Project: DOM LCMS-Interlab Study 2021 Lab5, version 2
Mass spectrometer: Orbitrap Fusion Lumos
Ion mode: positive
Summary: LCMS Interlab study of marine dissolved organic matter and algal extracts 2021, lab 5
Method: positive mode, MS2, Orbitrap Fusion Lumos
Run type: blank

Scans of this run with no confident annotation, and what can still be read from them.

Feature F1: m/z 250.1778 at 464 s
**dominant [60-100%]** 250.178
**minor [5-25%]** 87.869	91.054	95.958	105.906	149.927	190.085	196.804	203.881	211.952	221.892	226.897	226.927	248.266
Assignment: Composition C13H25NNaO2+; not identified further. Another ion of the same compound would help confirm this.

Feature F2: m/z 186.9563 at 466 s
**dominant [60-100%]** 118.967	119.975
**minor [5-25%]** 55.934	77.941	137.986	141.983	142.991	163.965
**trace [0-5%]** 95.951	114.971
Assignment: Reads as inorganic or metal-containing ion.

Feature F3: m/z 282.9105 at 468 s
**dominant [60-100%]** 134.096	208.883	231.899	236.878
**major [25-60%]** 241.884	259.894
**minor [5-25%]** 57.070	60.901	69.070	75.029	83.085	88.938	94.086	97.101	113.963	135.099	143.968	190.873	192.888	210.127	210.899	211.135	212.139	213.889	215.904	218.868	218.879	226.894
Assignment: Reads as inorganic or metal-containing ion.

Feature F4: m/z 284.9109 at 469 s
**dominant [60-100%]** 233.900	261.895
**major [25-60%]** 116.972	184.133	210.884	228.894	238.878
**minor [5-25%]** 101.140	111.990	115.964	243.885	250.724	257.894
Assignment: Reads as inorganic or metal-containing ion.

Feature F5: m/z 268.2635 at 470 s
**dominant [60-100%]** 226.253 [C15H32N+ loss of C2H2O]	268.263 [precursor]
**major [25-60%]** 69.070 [C5H9+ loss of C12H25NO]
**minor [5-25%]** 55.054 [C4H7+]	57.000	57.070 [C4H9+]	58.065 [C3H8N+]	60.044 [C2H6NO+]	71.085 [C5H11+ loss of C12H23NO]	83.085 [C6H11+ loss of C11H23NO]	85.101 [C6H13+ loss of C11H21NO]	97.101 [C7H13+ loss of C10H21NO]	111.117 [C8H15+ loss of C9H19NO]	152.147	155.022	188.234	208.781	221.906
**trace [0-5%]** 60.077	123.080 [C8H11O+ loss of C9H23N]	157.074
Assignment: C17H34NO+; most likely C17H33NO as [M+H]+. No structure assigned.
Chance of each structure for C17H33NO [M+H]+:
N-[(E)-pentadec-2-enyl]acetamide, CCCCCCCCCCCCC=CCNC(C)=O: 0.26
something else: 0.74

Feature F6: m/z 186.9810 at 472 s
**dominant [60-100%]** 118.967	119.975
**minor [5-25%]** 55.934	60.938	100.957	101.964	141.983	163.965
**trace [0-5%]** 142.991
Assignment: Reads as inorganic or metal-containing ion.

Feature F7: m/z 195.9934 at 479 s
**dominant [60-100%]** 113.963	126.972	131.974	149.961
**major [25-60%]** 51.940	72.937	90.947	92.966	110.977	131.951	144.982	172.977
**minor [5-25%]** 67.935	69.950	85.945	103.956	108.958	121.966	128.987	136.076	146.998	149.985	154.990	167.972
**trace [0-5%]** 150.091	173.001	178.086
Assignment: Reads as inorganic or metal-containing ion.

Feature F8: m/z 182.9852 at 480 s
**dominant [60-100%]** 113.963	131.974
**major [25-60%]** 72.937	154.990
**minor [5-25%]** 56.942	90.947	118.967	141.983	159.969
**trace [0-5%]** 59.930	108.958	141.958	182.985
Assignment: Reads as inorganic or metal-containing ion.

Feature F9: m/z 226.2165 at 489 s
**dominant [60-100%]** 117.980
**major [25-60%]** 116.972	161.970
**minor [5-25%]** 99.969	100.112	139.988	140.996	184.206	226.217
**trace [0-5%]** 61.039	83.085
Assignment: Best ion formula, uncertain: C14H28NO+. The call may need more than this one scan. Some main peaks are unassigned, so the spectrum may be mixed.

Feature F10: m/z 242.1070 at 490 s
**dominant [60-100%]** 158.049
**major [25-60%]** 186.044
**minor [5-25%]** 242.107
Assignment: Neutral losses: C4H8 to 186.044. No confident formula. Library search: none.

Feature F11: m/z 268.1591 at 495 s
**dominant [60-100%]** 69.070 [C5H9+ loss of C7H13N5S]	83.085 [C6H11+ loss of C6H11N5S]	226.253
**major [25-60%]** 55.054 [C4H7+]	57.070 [C4H9+]	60.044	97.101 [C7H13+ loss of C5H9N5S]	111.117 [C8H15+ loss of C4H7N5S]	212.096 [C8H14N5S+ loss of C4H8]	268.158 [precursor]
**minor [5-25%]** 71.085 [C5H11+ loss of C7H11N5S]	85.101 [C6H13+ loss of C6H9N5S]	125.132 [C9H17+ loss of C3H5N5S]	139.148	209.226
Assignment: Best ion formula, uncertain: C12H22N5S+. Another ion of the same compound would help confirm this.

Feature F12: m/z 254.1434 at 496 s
**dominant [60-100%]** 198.081 [C7H12N5S+ loss of C4H8]
**major [25-60%]** 212.237	254.143 [precursor]
**minor [5-25%]** 55.054 [C4H7+ loss of C7H13N5S]	57.070 [C4H9+ loss of C7H11N5S]	60.044	69.070 [C5H9+ loss of C6H11N5S]	83.085 [C6H11+ loss of C5H9N5S]	91.032 [C2H7N2S+ loss of C9H13N3]	97.101 [C7H13+ loss of C4H7N5S]	111.117 [C8H15+ loss of C3H5N5S]
**trace [0-5%]** 83.060 [C4H7N2+ loss of C7H13N3S]
Assignment: Likely Irgarol, CSc1nc(NC2CC2)nc(NC(C)(C)C)n1 (C11H19N5S, [M+H]+). Class: Triazines.
Chance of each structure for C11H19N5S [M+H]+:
Irgarol, CSc1nc(NC2CC2)nc(NC(C)(C)C)n1: 0.75
something else: 0.25

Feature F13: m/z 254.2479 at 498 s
**dominant [60-100%]** 198.081	254.247 [precursor]
**major [25-60%]** 212.237 [C14H30N+ loss of C2H2O]
**minor [5-25%]** 55.054 [C4H7+ loss of C12H25NO]	57.070 [C4H9+ loss of C12H23NO]	60.044 [C2H6NO+ loss of C14H26]	69.070 [C5H9+ loss of C11H23NO]	83.060	83.085 [C6H11+ loss of C10H21NO]	91.032	97.101 [C7H13+ loss of C9H19NO]	111.117 [C8H15+ loss of C8H17NO]
**trace [0-5%]** 71.085 [C5H11+ loss of C11H21NO]	95.085 [C7H11+ loss of C9H21NO]
Assignment: Composition C16H32NO+; not identified further.
Chance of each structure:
N-(3-hydroxytetradecan-2-yl)acetamide, CCCCCCCCCCCC(O)C(C)NC(C)=O as [M+H-H2O]+: 0.30
N-[(Z)-tetradec-9-enyl]acetamide, CCCCC=CCCCCCCCCNC(C)=O as [M+H]+: 0.09
something else: 0.61

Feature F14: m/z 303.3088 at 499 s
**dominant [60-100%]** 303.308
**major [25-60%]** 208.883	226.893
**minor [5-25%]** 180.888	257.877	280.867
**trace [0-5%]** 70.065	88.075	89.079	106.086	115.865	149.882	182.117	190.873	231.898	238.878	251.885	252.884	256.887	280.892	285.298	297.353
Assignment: Neutral losses: H2O to 285.298. Low-mass fragments fit 88.075 C4H10NO+, 70.065 C4H8N+. No confident formula. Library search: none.

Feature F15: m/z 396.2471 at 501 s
**dominant [60-100%]** 353.191 [C21H27N3S+•]	396.246 [precursor]
**major [25-60%]** 254.074 [C14H12N3S+ loss of C10H22]	297.129 [C17H19N3S+•]	354.199 [C21H28N3S+ loss of C3H6]
**minor [5-25%]** 90.976	310.137 [C18H20N3S+ loss of C6H14]
**trace [0-5%]** 353.217
Assignment: Best ion formula, uncertain: C24H34N3S+.
